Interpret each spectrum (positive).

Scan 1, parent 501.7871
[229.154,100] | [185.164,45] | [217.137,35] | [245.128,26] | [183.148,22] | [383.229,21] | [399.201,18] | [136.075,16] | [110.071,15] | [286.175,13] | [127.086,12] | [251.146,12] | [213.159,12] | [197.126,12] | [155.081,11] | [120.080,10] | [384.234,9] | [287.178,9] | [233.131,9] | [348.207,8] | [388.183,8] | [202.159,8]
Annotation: Low-mass fragments fit 120.080 C8H10N+. No formula scored well. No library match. Retention 5.3 min.

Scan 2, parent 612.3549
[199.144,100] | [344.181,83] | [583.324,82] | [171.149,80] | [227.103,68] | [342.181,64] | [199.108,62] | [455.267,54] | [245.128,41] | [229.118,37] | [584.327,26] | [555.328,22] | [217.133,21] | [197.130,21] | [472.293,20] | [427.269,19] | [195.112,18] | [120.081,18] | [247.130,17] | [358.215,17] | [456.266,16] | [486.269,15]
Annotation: Low-mass fragments fit 171.149 C9H19N2O+. No formula scored well. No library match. Retention 5.3 min.

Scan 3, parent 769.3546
[769.353,100] precursor | [672.303,7] C36H42N5O8+ (C3H8NNaO lost) | [229.153,6] | [263.136,4] | [626.297,4] | [673.304,4] | [473.276,3] | [197.130,3] | [245.128,3] | [527.279,3] | [668.397,3] | [509.241,3] | [217.134,3] | [226.119,2] | [344.187,2] | [211.142,2] C11H19N2O2+ | [398.170,2] | [340.164,2] | [183.149,2] C10H19N2O+ | [230.117,2] C14H16NO2+ | [233.129,2] | [169.133,2] C9H17N2O+
Annotation: Ion C39H50N6NaO9+, likely [M+Na]+ of C39H50N6O9; structure open. Likely class: Polypeptides. This ion alone may not settle the call. Retention 5.3 min.

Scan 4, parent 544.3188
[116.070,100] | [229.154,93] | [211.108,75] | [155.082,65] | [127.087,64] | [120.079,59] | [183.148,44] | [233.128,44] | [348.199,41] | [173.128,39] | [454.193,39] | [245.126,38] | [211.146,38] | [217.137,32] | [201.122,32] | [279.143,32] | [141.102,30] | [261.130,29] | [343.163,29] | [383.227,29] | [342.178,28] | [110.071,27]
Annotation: Low-mass fragments fit 116.070 C5H10NO2+. Candidate ion formulas, none certain: C30H46N3O4S+ (score 0.10, explains 89%). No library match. Retention 5.3 min.

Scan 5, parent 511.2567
[227.118,100] C14H15N2O+ | [255.112,80] C15H15N2O2+ | [283.108,20] | [256.116,14] | [229.153,11] C11H21N2O3+ | [228.119,7] | [171.147,7] C9H19N2O+ | [376.192,7] | [130.064,7] C9H8N+ | [320.158,7] C16H22N3O4+ (C11H13NO2 lost) | [120.079,6] C8H10N+ | [131.063,6] | [244.132,5] C15H18NO2+ | [229.115,5] C10H17N2O4+ | [330.218,5] | [211.138,5] C6H19N4O4+ | [230.155,4] | [455.271,4] | [454.689,4] | [448.248,4] | [217.128,4] C8H17N4O3+ | [183.148,4]
Annotation: Ion C27H35N4O6+, likely [M+H]+ of C27H34N4O6; structure open. A better scan would help confirm this. Retention 5.5 min.

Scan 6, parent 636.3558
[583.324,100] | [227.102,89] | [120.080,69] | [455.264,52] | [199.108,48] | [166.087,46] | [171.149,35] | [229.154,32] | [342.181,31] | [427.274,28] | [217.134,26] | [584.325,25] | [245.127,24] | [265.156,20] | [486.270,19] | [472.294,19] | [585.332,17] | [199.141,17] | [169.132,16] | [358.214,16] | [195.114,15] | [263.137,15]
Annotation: Low-mass fragments fit 171.149 C9H19N2O+. No formula scored well. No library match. Retention 5.5 min.

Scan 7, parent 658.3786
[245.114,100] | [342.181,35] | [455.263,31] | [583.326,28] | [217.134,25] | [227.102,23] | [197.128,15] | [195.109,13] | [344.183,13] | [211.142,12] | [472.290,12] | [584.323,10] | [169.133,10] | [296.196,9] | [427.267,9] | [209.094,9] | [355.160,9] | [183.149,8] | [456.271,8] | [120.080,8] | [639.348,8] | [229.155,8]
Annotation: Low-mass fragments fit 120.080 C8H10N+. No formula scored well. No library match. Retention 5.6 min.

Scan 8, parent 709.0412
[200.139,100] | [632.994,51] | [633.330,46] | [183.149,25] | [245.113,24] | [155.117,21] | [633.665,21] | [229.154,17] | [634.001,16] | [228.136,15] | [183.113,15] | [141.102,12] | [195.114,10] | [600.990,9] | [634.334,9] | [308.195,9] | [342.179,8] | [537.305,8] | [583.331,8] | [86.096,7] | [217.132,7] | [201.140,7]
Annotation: Low-mass fragments fit 141.102 C7H13N2O+, 86.096 C5H12N+. No formula scored well. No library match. Retention 5.6 min.

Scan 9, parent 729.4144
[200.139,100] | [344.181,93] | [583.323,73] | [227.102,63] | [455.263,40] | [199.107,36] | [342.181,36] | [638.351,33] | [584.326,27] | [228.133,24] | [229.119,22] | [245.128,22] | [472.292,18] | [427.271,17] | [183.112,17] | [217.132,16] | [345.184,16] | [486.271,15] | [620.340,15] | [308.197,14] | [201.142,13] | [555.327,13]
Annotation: Neutral losses: C3H9NO2 to 638.351. No formula scored well. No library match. Retention 5.8 min.

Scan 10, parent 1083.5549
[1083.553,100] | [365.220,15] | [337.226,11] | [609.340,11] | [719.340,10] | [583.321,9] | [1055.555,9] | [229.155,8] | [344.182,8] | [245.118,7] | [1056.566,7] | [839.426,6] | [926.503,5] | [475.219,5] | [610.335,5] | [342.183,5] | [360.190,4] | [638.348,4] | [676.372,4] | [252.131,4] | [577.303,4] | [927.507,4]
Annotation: Neutral losses: CO to 1055.555. No formula scored well. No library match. Retention 5.9 min.

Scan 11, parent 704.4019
[301.228,100] C19H29N2O+ | [233.128,79] C13H17N2O2+ | [261.122,73] C14H17N2O3+ | [329.222,53] | [376.186,44] | [188.142,38] C13H18N+ | [279.134,20] | [302.230,18] | [262.126,13] | [154.156,13] | [330.225,12] | [377.190,11] | [116.070,9] C5H10NO2+ | [234.132,9] | [589.343,8] | [704.392,8] precursor | [426.278,7] C30H36NO+ | [189.147,6] | [211.148,4] C16H19+ | [183.152,4] | [351.142,3] | [590.338,3]
Annotation: Ion C39H54N5O7+, likely [M+H]+ of C39H53N5O7; structure open. Likely class: Carboxylic acids and derivatives. Retention 6.0 min.

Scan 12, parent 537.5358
[282.279,100] C18H36NO+ | [299.307,18] | [283.283,13] | [281.293,12] C18H37N2+ | [537.536,3] precursor | [223.065,2] | [300.061,2]
Annotation: [M+H]+ of C34H68N2O2; a weak lead is N-[2-(hexadecanoylamino)ethyl]hexadecanamide, CCCCCCCCCCCCCCCC(=O)NCCNC(=O)CCCCCCCCCCCCCCC or something close to it. Likely class: Fatty Acyls. Retention 6.4 min.
Candidates for C34H68N2O2 [M+H]+, with the chance of each: 68% N-[2-(hexadecanoylamino)ethyl]hexadecanamide, CCCCCCCCCCCCCCCC(=O)NCCNC(=O)CCCCCCCCCCCCCCC; 32% not listed

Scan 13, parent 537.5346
[282.279,100] C18H36NO+ | [281.293,18] C18H37N2+ | [299.306,16] C18H39N2O+ | [283.284,12] | [300.307,5]
Annotation: [M+H]+ of C34H68N2O2; a weak lead is N-[2-(hexadecanoylamino)ethyl]hexadecanamide, CCCCCCCCCCCCCCCC(=O)NCCNC(=O)CCCCCCCCCCCCCCC or something close to it. Likely class: Fatty Acyls. Retention 6.4 min.
Candidates for C34H68N2O2 [M+H]+, with the chance of each: 68% N-[2-(hexadecanoylamino)ethyl]hexadecanamide, CCCCCCCCCCCCCCCC(=O)NCCNC(=O)CCCCCCCCCCCCCCC; 32% not listed

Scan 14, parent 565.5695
[282.278,100] C18H36NO+ | [310.310,88] C20H40NO+ | [283.285,25] | [299.302,21] C18H39N2O+ | [311.315,16] | [327.342,15] | [309.332,15] | [281.292,14] C18H37N2+ | [342.185,5] | [152.082,5] | [325.328,5] | [394.192,4] | [209.075,4] | [565.565,4] precursor
Annotation: [M+H]+ of C36H72N2O2; a weak lead is N-[2-(hexadecanoylamino)ethyl]octadecanamide, CCCCCCCCCCCCCCCCCC(=O)NCCNC(=O)CCCCCCCCCCCCCCC or something close to it. A better scan would help confirm this. Retention 6.5 min.
Candidates for C36H72N2O2 [M+H]+, with the chance of each: 66% N-[2-(hexadecanoylamino)ethyl]octadecanamide, CCCCCCCCCCCCCCCCCC(=O)NCCNC(=O)CCCCCCCCCCCCCCC; 34% not listed

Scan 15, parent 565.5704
[282.279,100] C18H36NO+ | [310.310,94] C20H40NO+ | [299.304,22] C18H39N2O+ | [327.336,21] C20H43N2O+ | [281.294,21] C18H37N2+ | [311.317,17] | [309.322,16] C20H41N2+ | [283.282,15] | [300.304,8] | [565.567,6] precursor | [282.235,5] | [299.259,5] | [123.116,5] C9H15+ | [283.260,5] C18H35O2+ | [563.310,4] | [339.015,4] | [177.070,4] | [309.362,3]
Annotation: Likely N-[2-(hexadecanoylamino)ethyl]octadecanamide, CCCCCCCCCCCCCCCCCC(=O)NCCNC(=O)CCCCCCCCCCCCCCC or a close isomer (C36H72N2O2, [M+H]+). Likely class: Fatty Acyls. Retention 6.5 min.
Candidates for C36H72N2O2 [M+H]+, with the chance of each: 73% N-[2-(hexadecanoylamino)ethyl]octadecanamide, CCCCCCCCCCCCCCCCCC(=O)NCCNC(=O)CCCCCCCCCCCCCCC; 27% not listed

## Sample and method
Organism: Staphylococcus aureus
Mass spectrometer: impact
Sample: medium: CA-MHB; strain: LAC; method: positive polarity, MS2; time: 3.5 h
Dataset: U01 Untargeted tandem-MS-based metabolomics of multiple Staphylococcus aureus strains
Keywords: staphylococcus aureus, Tandem-MS, MS/MS, Untargeted
